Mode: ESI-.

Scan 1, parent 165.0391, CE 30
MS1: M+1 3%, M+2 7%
121.0276 / 15
149.0077 / 100 [C4H5O6-]
165.0394 / 27 [C5H9O6- precursor]
Assignment: Tentative composition C5H9O6-. May be an in-source fragment. (p = 0.65). Eluted at 1.0 min.

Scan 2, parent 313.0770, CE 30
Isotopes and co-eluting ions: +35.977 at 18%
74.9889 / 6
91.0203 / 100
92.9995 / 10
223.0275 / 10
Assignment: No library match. Tentative formulas, best first: C11H21O6S2-, score 0.56. The first would be C11H22O6S2 as [M-H]-. If C11H21O6S2-: peaks explained: 223.0275 C7H11O6S-, 92.9995 C2H5O2S-, 91.0203 C3H7OS-, 74.9889 C2H3OS-. Eluted at 1.0 min.

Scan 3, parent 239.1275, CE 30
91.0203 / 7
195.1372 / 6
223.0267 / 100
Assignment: Ion formula C13H19O4-; adduct and structure open. This scan alone may not settle the call. Much of the strong signal is not assigned to this ion. The spectrum may be mixed. Eluted at 1.0 min.

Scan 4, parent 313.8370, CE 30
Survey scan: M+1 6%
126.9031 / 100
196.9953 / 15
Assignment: Reads as inorganic or metal-containing ion. (p = 0.65). Eluted at 1.3 min.

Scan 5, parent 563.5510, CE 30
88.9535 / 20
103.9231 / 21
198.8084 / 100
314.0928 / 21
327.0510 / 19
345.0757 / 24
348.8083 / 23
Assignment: Reads as inorganic or metal-containing ion. (p = 0.65). Eluted at 1.3 min.

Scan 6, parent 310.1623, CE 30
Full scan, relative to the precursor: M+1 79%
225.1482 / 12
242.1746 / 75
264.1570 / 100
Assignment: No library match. No formula scored well. Precursor loses CH2O2 to 264.1570. Eluted at 1.4 min.

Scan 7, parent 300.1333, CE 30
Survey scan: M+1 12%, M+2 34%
170.1681 / 4
220.0053 / 5
225.1475 / 18 [C13H21O3-]
242.1749 / 100 [C13H24NO3-]
245.8810 / 6
264.1573 / 58 [C13H23NNaO3-]
293.1964 / 5
300.1319 / 45 [C13H24ClNNaO3- precursor]
Assignment: Tentative composition C13H24ClNNaO3-. This ion alone may not settle the call. (p = 0.82). Eluted at 1.4 min.

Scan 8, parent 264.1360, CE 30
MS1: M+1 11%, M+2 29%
63.8805 / 9
69.2967 / 11
70.3685 / 11
103.3872 / 12
160.8261 / 13
199.2697 / 19
199.2867 / 13
203.7977 / 9
228.1586 / 100 [C12H22NO3-]
Assignment: C12H23ClNO3-; most likely C12H23NO3 as [M+Cl]-. No structure assigned. Likely class: Fatty Acyls. This ion alone may not settle the call. (p = 0.93). Eluted at 1.5 min.

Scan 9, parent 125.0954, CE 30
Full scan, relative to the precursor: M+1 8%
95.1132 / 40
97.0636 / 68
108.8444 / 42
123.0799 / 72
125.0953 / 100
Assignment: Ion formula C8H13O-; adduct and structure open. May be an in-source fragment. Eluted at 1.5 min.

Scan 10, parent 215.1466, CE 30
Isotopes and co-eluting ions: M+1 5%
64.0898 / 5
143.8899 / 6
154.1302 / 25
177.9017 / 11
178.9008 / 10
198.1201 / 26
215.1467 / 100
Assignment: Tentative composition C11H20NO3-. What was isolated is the M+1 isotope of that ion. Eluted at 1.5 min.

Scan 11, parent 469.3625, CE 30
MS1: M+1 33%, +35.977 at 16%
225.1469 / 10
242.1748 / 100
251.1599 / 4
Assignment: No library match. Tentative formulas, best first: C26H49N2O5-, score 0.67. The first would be C26H50N2O5 as [M-H]-. If C26H49N2O5-: assigned ions: 251.1599 C10H23N2O5-, 242.1748 C13H24NO3-, 225.1469 C13H21O3-. Eluted at 1.5 min.

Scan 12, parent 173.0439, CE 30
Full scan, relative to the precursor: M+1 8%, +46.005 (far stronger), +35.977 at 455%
60.9916 / 4 [CHO3-]
67.0172 / 25 [C4H3O-]
71.0123 / 5 [C3H3O2-]
93.0329 / 100 [C6H5O-]
111.0437 / 14 [C6H7O2-]
128.8769 / 6
136.8610 / 28
138.8587 / 9
154.9462 / 9
173.0437 / 23 [C7H9O5- precursor]
Assignment: Tentatively shikimic acid, O=C(O)C1=CC(O)C(O)C(O)C1 (C7H10O5, [M-H]-). (p = 0.52). Eluted at 2.0 min.
Candidates for C7H10O5 [M-H]-, with the chance of each: shikimic acid, O=C(O)C1=CC(O)C(O)C(O)C1 (52%); 4,5,6-trihydroxycyclohex-2-ene-1-carboxylic acid, O=C(O)C1C=CC(O)C(O)C1O (8%); not listed (40%)

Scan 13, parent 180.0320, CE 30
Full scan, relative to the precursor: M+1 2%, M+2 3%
79.9557 / 89
99.9239 / 4
101.1021 / 4
110.8828 / 4
116.0700 / 63 [C5H10NO2-]
120.8957 / 6
180.0319 / 100 [C5H10NO4S- precursor]
Assignment: Tentatively Acamprosate, CC(=O)NCCCS(=O)(=O)O (C5H11NO4S, [M-H]-). Likely class: Organic sulfonic acids and derivatives. (p = 0.55). Eluted at 2.1 min.
Candidates for C5H11NO4S [M-H]-, with the chance of each: Acamprosate, CC(=O)NCCCS(=O)(=O)O (55%); 2-(propanoylamino)ethanesulfonic acid, CCC(=O)NCCS(=O)(=O)O (10%); not listed (35%)

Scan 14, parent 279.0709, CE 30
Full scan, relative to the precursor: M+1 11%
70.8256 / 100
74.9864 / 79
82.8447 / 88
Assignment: Tentative composition C10H15O9-. This scan alone may not settle the call. Much of the strong signal is not assigned to this ion. Eluted at 2.1 min.

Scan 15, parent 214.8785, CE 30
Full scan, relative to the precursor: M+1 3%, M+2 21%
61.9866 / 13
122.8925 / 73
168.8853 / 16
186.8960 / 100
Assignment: Reads as inorganic or metal-containing ion. (p = 0.80). Eluted at 2.3 min.

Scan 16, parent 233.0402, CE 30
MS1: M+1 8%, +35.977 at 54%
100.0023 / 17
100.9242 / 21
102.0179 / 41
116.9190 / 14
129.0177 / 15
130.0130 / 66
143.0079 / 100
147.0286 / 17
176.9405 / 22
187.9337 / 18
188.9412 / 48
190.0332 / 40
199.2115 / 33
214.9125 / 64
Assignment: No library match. No formula scored well. Precursor loses HNCO to 190.0332. Eluted at 2.9 min.

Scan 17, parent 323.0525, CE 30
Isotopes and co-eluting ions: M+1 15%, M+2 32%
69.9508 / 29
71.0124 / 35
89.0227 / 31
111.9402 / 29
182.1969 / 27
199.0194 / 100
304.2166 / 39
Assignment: Tentative composition C12H16ClO8-. This ion alone may not settle the call. Much of the strong signal is not assigned to this ion. Eluted at 3.0 min.

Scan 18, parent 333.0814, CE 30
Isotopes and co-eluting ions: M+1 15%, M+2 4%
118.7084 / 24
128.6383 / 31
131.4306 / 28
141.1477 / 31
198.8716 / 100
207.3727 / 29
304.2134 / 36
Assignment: Tentative composition C13H17O10-. This scan alone may not settle the call. Much of the strong signal is not assigned to this ion. Eluted at 4.1 min.

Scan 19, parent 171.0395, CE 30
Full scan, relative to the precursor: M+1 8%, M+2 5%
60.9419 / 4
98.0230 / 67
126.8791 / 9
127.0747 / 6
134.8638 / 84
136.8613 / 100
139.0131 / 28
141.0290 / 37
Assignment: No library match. No formula scored well. Precursor loses CH2O to 141.0290, CH4O to 139.0131. Eluted at 4.1 min.

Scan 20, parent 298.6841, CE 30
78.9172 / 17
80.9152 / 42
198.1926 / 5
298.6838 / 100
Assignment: Reads as inorganic or metal-containing ion. (p = 0.65). Eluted at 4.6 min.

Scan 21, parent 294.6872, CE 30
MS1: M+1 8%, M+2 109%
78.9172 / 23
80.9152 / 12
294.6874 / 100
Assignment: Reads as inorganic or metal-containing ion. (p = 0.65). Eluted at 4.6 min.

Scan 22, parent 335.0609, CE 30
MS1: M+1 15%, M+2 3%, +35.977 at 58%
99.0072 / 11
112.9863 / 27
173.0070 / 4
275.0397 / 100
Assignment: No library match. Tentative formulas, best first: C12H15O11-, score 0.64; C13H11N4O7-, score 0.35. The first would be C12H16O11 as [M-H]-. If C12H15O11-: assigned ions: 275.0397 C10H11O9-, 173.0070 C6H5O6-, 112.9863 C4HO4-, 99.0072 C4H3O3-. Precursor loses C2H4O2 to 275.0397. Eluted at 5.3 min.

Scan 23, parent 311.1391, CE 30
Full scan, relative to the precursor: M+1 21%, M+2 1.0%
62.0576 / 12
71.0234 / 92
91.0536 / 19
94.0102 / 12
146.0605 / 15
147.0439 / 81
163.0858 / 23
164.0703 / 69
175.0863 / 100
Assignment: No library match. Tentative formulas, best first: C18H19N2O3-, score 0.88. The first would be C18H20N2O3 as [M-H]-. If C18H19N2O3-: fragment formulas: 175.0863 C10H11N2O-, 164.0703 C9H10NO2-, 163.0858 C9H11N2O-, 147.0439 C9H7O2-, 146.0605 C9H8NO-, 91.0536 C7H7-, 71.0234 C2H3N2O-. Eluted at 5.9 min.

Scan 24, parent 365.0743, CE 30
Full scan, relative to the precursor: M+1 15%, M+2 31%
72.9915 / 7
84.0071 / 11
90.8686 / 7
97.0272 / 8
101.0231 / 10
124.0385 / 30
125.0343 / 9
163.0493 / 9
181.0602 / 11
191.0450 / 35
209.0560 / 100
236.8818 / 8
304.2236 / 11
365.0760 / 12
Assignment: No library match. Tentative formulas, best first: C12H18N2O9P-, score 0.24; C19H13N2O6-, score 0.11. Eluted at 6.7 min.

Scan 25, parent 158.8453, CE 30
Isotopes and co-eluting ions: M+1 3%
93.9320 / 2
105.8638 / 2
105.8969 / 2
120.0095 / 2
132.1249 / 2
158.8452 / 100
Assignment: Reads as inorganic or metal-containing ion. (p = 0.65). Eluted at 6.9 min.

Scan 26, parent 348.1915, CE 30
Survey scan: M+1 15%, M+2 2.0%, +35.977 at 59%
87.0545 / 5 [C3H7N2O-]
129.1014 / 10 [C6H13N2O-]
147.0433 / 13 [C9H7O2-]
164.0702 / 64 [C9H10NO2-]
183.1124 / 3 [C9H15N2O2-]
191.1178 / 9 [C11H15N2O-]
200.1390 / 72 [C9H18N3O2-]
304.2034 / 9
348.1914 / 100 [C18H26N3O4- precursor]
Assignment: Tentatively Ala-Leu-Phe, CC(C)CC(NC(=O)C(C)N)C(=O)NC(Cc1ccccc1)C(=O)O or a related isomer (C18H27N3O4, [M-H]-). (p = 0.52). Eluted at 7.0 min.
Candidates for C18H27N3O4 [M-H]-, with the chance of each: Leu-Ala-Phe, CC(C)CC(N)C(=O)NC(C)C(=O)NC(Cc1ccccc1)C(=O)O (24%); Ile-Ala-Phe, CCC(C)C(N)C(=O)NC(C)C(=O)NC(Cc1ccccc1)C(=O)O (8%); Ala-Leu-Phe, CC(C)CC(NC(=O)C(C)N)C(=O)NC(Cc1ccccc1)C(=O)O (3%); not listed (65%)

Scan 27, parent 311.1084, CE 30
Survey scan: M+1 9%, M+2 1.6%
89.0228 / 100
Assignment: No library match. Tentative formulas, best first: C10H19N2O9-, score 0.23; C19H16FO3-, score 0.13. Eluted at 8.1 min.

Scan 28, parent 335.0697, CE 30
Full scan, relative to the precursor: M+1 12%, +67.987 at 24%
69.1929 / 17
79.0985 / 15
112.9842 / 100 [C2H2NaO4-]
163.5839 / 17
267.0919 / 19
Assignment: Tentative composition C9H16N2NaO10-. This ion alone may not settle the call. (p = 0.90). Eluted at 8.2 min.

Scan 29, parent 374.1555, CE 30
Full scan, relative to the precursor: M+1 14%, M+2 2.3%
96.0074 / 51 [C4H2NO2-]
102.0545 / 5 [C4H8NO2-]
128.0337 / 100 [C5H6NO3-]
129.1021 / 27 [C6H13N2O-]
146.0449 / 21 [C5H8NO4-]
226.0345 / 6 [C9H8NO6-]
226.1185 / 7 [C10H16N3O3-]
227.1044 / 5
356.1445 / 40 [C15H22N3O7-]
374.1599 / 5
Assignment: Tentatively Leu-Asp-Glu, CC(C)CC(N)C(=O)NC(CC(=O)O)C(=O)NC(CCC(=O)O)C(=O)O or a related isomer (C15H25N3O8, [M-H]-). (p = 0.51). Eluted at 8.9 min.
Candidates for C15H25N3O8 [M-H]-, with the chance of each: Ile-Asp-Glu, CCC(C)C(N)C(=O)NC(CC(=O)O)C(=O)NC(CCC(=O)O)C(=O)O (6%); Leu-Asp-Glu, CC(C)CC(N)C(=O)NC(CC(=O)O)C(=O)NC(CCC(=O)O)C(=O)O (6%); not listed (88%)

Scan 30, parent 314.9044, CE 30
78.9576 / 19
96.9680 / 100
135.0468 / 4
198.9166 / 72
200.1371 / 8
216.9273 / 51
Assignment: Reads as inorganic or metal-containing ion. (p = 0.80). Eluted at 9.5 min.

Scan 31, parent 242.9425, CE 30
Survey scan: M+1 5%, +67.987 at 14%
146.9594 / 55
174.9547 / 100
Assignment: Reads as inorganic or metal-containing ion. (p = 0.65). Eluted at 10.4 min.

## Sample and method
Source: Homo sapiens
Mass spectrometer: Thermo Q Exactive Plus Orbitrap
Run details: method: HILIC, negative mode; time: time point 2; material: jejunum lumen supernatant; factor: Time point 2
Title: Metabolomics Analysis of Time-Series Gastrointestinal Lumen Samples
